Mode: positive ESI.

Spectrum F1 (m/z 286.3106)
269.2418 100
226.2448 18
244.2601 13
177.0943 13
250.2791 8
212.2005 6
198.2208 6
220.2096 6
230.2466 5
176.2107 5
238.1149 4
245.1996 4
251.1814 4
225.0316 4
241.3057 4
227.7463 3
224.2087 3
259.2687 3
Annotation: Best ion formula, uncertain: C18H40NO+. Observed at 36.0 min.

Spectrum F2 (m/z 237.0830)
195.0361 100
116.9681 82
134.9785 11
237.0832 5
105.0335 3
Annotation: Probably not a sample metabolite as such: calcium adduct ion, CaC8H21O3S+. Observed at 36.1 min.

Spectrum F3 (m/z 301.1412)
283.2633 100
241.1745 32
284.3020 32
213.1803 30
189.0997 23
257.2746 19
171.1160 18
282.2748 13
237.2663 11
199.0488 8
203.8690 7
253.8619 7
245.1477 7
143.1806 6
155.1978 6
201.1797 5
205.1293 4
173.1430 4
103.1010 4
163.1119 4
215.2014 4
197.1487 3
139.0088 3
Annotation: Best ion formula, uncertain: C16H22NaO4+. A better scan would help confirm this. Observed at 36.6 min.

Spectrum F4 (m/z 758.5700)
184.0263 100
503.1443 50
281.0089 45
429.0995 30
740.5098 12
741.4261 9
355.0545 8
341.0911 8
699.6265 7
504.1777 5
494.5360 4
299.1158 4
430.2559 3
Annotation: Best ion formula, uncertain: C42H81NO8P+. Much of the strong signal is not assigned to this ion. Observed at 36.7 min.

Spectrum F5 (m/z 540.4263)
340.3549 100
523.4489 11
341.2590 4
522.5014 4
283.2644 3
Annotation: Composition C31H58NO6+; not identified further. A better scan would help confirm this. Observed at 37.1 min.

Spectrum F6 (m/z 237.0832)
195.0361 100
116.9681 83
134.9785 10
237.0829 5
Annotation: Probably not a sample metabolite as such: calcium adduct ion, CaC8H21O3S+. Observed at 37.4 min.

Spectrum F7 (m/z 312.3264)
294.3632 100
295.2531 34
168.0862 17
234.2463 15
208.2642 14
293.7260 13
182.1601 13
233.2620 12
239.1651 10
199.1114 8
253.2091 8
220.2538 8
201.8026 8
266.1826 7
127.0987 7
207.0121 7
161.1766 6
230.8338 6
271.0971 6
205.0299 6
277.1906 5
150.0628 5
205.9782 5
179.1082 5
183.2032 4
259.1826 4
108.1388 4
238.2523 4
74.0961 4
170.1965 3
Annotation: Best ion formula, uncertain: C20H42NO+. Much of the strong signal is not assigned to this ion. Observed at 37.6 min.

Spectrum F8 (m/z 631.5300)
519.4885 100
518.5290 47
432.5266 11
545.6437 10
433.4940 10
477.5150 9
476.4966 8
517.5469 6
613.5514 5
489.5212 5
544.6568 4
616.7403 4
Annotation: Likely inorganic or metal-containing ion. Observed at 37.7 min.

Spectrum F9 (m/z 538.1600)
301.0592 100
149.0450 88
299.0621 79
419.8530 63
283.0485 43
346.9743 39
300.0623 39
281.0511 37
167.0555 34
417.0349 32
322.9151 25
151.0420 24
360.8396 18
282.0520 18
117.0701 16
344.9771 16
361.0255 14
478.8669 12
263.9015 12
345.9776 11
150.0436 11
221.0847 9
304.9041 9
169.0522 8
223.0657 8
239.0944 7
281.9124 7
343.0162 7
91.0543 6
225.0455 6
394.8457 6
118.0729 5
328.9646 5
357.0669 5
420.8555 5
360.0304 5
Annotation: Fragments with one fitting formula: 117.0701 C9H9+, 91.0543 C7H7+. Observed at 37.8 min.

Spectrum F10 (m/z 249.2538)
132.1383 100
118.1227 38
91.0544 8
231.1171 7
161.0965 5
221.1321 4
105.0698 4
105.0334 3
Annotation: Fragments with one fitting formula: 132.1383 C7H18NO+, 118.1227 C6H16NO+. Observed at 38.1 min.

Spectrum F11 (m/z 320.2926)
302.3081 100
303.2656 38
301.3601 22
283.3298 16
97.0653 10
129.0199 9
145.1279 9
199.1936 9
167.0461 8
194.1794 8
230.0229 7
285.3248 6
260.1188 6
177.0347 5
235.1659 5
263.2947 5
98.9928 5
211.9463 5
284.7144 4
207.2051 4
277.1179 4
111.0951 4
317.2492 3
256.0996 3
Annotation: Precursor loses NH3 to 303.2656. Fragments with one fitting formula: 97.0653 C6H9O+. Observed at 38.2 min.

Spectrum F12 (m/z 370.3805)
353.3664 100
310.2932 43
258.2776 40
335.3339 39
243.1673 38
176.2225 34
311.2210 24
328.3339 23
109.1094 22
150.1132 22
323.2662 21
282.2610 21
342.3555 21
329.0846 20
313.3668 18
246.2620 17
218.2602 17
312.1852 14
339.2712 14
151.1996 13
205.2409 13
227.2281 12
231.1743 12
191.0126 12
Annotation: Precursor loses C3H6 to 328.3339. Fragments with one fitting formula: 150.1132 C6H16NO3+. Observed at 38.4 min.

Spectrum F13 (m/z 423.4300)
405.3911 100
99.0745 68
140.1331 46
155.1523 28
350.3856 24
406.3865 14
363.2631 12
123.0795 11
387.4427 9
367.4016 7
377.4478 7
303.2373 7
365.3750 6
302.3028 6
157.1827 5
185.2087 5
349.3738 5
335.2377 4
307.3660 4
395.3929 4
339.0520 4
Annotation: Best ion formula, uncertain: C27H55N2O+. A better scan would help confirm this. Much of the strong signal is not assigned to this ion. Observed at 38.6 min.

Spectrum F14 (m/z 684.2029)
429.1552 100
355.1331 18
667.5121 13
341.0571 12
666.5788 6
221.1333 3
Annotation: Likely siloxane background ion. A better scan would help confirm this. Observed at 38.9 min.

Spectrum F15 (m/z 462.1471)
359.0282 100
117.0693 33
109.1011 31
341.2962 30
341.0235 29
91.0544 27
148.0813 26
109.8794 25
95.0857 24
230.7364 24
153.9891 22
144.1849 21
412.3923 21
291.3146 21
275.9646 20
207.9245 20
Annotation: Fragments with one fitting formula: 117.0693 C9H9+, 109.1011 C8H13+, 95.0857 C7H11+, 91.0544 C7H7+. Often a marker: 91.0544 (benzyl or tropylium); isomers are possible. Observed at 39.0 min.

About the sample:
Sample origin: Homo sapiens
Acquired on: LTQ Orbitrap Velos
Method: lipidomics, positive mode, LC-MS/MS, LTQ Orbitrap Velos
Treatment: icMERS-CoV infection
Material: primary human airway epithelial cells
Extract: MPLEx chloroform/methanol, lipid phase
Time: 12 h
Dataset: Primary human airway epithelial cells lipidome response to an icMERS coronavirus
